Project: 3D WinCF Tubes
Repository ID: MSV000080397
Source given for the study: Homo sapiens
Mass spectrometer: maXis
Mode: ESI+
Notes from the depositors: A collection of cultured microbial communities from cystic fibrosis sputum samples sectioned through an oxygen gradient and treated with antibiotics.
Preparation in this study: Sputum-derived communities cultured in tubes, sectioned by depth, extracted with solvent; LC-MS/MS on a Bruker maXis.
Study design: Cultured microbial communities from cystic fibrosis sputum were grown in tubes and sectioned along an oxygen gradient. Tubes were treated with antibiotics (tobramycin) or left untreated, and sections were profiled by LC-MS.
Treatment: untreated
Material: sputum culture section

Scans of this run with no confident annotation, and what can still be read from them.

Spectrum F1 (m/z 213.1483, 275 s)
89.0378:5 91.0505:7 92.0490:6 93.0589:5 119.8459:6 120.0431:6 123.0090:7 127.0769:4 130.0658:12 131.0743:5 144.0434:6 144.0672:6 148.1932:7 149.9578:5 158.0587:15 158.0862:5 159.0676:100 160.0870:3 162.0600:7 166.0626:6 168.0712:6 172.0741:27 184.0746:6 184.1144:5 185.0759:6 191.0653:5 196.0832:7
Unassigned.

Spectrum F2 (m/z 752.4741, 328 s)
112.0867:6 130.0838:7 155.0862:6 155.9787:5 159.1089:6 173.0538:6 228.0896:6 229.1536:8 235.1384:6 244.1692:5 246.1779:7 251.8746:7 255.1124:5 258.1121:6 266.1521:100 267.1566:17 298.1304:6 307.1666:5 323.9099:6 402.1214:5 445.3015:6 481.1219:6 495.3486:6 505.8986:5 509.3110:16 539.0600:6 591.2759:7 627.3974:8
Fragments with one fitting formula: 173.0538 C6H9N2O4+, 155.0862 C12H11+.

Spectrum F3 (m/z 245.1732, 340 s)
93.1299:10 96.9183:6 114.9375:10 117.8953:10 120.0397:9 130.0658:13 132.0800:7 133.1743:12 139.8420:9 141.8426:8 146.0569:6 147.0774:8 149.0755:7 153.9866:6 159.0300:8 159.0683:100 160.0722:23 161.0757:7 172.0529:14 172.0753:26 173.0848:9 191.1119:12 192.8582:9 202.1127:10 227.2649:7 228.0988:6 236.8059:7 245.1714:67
Tentative composition C16H22NO+. The selected precursor is its M+1 isotope peak. Confidence 0.61.

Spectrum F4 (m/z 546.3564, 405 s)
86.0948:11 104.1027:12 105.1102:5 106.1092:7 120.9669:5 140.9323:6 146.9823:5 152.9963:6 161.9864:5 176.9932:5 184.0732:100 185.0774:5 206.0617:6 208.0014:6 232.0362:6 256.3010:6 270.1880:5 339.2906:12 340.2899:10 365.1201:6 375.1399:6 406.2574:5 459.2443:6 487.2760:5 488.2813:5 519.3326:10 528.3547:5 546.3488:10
Ion C28H53NO7P+, likely [M+H]+ of C28H52NO7P; structure open. Class: Glycerophospholipids. Confidence 0.73.
Fragment ions: 86.0948 = C5H12N+; 120.9669 = C2H2O4P+; 146.9823 = C4H4O4P+; 176.9932 = C5H6O5P+; 232.0362 = C8H11NO5P+; 256.3010 = C17H38N+; 339.2906 = C21H39O3+; 487.2760 = C25H44O7P+ (loss of C3H9N); 546.3488 = precursor

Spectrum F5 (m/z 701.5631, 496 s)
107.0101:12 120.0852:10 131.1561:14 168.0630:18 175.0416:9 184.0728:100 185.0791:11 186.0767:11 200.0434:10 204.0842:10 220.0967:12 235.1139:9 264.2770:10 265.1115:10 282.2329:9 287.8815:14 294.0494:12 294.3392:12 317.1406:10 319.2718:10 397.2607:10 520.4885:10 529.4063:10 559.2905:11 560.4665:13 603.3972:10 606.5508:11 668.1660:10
Tentative composition C39H78N2O6P+. This scan alone may not settle the call.

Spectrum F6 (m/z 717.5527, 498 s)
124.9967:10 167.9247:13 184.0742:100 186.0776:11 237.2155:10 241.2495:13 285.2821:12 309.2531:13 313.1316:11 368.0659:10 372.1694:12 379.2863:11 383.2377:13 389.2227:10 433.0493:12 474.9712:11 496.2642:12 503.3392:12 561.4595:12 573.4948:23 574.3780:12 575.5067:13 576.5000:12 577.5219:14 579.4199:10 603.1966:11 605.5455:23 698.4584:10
Tentative composition C39H78N2O7P+.
Fragment ions: 124.9967 = C4HN2O3+; 561.4595 = C32H66O5P+; 576.5000 = C36H66NO4+

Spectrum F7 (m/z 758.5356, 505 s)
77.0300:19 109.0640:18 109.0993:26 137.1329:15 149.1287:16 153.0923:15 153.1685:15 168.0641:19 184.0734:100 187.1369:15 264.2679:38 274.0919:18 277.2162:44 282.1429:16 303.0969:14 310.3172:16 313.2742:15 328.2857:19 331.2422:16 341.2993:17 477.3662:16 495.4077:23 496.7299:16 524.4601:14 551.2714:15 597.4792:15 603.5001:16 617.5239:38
Tentative composition C41H77NO9P+. Confidence 0.57.
Fragment ions: 109.0640 = C7H9O+; 137.1329 = C10H17+; 168.0641 = C8H10NO3+; 264.2679 = C18H34N+; 277.2162 = C18H29O2+; 303.0969 = C13H20O6P+; 313.2742 = C19H37O3+; 328.2857 = C19H38NO3+; 331.2422 = C25H31+; 477.3662 = C26H54O5P+; 603.5001 = C38H67O5+; 617.5239 = C36H74O5P+

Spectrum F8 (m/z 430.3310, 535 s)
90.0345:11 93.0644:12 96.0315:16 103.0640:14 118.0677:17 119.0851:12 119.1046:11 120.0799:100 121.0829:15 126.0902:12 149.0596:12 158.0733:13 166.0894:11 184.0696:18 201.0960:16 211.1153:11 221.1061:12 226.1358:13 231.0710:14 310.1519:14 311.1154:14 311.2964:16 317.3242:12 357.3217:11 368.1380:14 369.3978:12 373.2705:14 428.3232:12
Tentative composition C27H44NO3+.

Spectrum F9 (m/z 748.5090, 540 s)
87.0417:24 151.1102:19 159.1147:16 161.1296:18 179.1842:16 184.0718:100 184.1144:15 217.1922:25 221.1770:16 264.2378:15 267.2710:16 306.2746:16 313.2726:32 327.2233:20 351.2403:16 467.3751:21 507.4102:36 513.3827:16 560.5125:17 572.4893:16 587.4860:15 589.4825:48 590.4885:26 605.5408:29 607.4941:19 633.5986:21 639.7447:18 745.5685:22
No confident match or formula.

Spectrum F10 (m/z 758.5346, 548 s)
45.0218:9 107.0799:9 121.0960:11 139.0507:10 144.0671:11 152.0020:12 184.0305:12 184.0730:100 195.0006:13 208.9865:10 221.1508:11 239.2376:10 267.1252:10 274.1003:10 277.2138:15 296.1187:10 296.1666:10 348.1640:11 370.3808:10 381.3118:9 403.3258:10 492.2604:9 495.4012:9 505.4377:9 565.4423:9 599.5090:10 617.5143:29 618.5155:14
Tentative composition C41H77NO9P+. Class: Glycerophospholipids. Confidence 0.74.
Fragment ions: 139.0507 = C4H12O3P+; 239.2376 = C16H31O+; 277.2138 = C18H29O2+; 495.4012 = C30H55O5+; 505.4377 = C29H62O4P+; 565.4423 = C34H61O6+; 617.5143 = C39H69O5+

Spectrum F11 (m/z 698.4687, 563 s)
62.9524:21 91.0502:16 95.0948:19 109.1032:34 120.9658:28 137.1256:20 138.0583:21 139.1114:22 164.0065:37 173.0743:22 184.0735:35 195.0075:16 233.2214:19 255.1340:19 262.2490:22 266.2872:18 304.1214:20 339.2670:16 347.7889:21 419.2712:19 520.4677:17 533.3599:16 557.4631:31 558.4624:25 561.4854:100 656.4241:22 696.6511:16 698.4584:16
A weak lead: PE 31:1, C36H70NO8P, [M+Na]+. Another ion of the same compound would help confirm this. Confidence 0.60.
Fragment ions: 139.1114 = C9H15O+; 164.0065 = C2H8NNaO4P+; 262.2490 = C16H33NNa+; 561.4854 = C34H66NaO4+; 656.4241 = C33H64NNaO8P+ (loss of C3H6)

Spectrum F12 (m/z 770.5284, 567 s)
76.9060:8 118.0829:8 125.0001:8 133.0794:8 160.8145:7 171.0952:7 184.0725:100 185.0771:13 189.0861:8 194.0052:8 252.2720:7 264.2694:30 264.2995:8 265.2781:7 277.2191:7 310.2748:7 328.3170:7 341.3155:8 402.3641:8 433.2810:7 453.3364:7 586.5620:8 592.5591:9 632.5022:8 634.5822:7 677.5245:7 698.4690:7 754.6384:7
Probably PC 34:3;O2, C42H78NO10P, as [M+H-H2O]+. Confidence 0.74.
Fragment ions: 125.0001 = C2H6O4P+; 194.0052 = CH9NO8P+; 264.2694 = C18H34N+; 310.2748 = C19H36NO2+; 328.3170 = C20H42NO2+; 677.5245 = C41H74O5P+ (loss of CH3NO4); 698.4690 = C38H69NO8P+ (loss of C4H8O)

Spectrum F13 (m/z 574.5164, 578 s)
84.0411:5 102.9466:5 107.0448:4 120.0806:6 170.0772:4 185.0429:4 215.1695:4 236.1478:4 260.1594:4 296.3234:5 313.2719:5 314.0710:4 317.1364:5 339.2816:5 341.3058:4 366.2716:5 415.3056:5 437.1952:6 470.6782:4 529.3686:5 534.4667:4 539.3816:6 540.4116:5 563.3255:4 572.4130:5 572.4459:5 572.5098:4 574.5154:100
Composition C35H69NNaO3+; not identified further. Another ion of the same compound would help confirm this.

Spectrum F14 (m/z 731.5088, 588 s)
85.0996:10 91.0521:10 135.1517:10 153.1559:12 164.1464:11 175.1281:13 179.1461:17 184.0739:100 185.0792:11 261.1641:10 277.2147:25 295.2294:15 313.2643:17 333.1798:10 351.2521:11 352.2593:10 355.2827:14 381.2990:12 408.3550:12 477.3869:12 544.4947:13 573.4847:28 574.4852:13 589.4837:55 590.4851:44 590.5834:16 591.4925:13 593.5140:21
Neutral losses: C2H8NO4P to 590.4851. Fragments with one fitting formula: 85.0996 C6H13+.

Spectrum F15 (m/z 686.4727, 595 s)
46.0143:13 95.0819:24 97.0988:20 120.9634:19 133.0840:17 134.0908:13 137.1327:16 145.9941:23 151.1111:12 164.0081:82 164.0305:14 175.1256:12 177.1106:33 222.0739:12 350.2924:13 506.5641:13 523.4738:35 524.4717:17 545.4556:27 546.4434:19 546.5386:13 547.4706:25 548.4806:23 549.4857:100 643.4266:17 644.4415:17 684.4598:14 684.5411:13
A weak lead: PE 30:0, C35H70NO8P, [M+Na]+. Another ion of the same compound would help confirm this. Confidence 0.53.
Fragment ions: 137.1327 = C10H17+; 151.1111 = C10H15O+; 164.0081 = C2H8NNaO4P+; 523.4738 = C33H63O4+; 548.4806 = C31H67NO4P+; 549.4857 = C33H66NaO4+; 643.4266 = C33H65NaO8P+ (loss of C2H5N)

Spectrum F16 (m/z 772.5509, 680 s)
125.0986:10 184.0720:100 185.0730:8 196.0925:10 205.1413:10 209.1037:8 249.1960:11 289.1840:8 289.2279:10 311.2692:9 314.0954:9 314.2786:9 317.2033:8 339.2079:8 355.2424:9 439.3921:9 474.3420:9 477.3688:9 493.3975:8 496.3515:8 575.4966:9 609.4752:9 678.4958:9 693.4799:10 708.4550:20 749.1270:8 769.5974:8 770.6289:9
A weak lead: PC 34:3;O, C42H78NO9P, [M+H]+. Confidence 0.57.
Fragment ions: 205.1413 = C10H21O4+; 355.2424 = C27H31+; 439.3921 = C31H51O+; 477.3688 = C26H54O5P+; 493.3975 = C27H58O5P+; 496.3515 = C28H51NO4P+; 693.4799 = C40H70O7P+ (loss of C2H9NO2)

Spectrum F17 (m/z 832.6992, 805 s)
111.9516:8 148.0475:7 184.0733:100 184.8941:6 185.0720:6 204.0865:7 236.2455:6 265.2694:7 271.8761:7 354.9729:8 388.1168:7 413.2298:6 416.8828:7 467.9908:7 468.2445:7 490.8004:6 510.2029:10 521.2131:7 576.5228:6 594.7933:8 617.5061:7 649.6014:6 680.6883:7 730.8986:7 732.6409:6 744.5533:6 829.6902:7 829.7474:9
A weak lead: SM 42:1;O3, C47H95N2O7P, [M+H]+. The selected precursor is its M+1 isotope peak. Confidence 0.63.
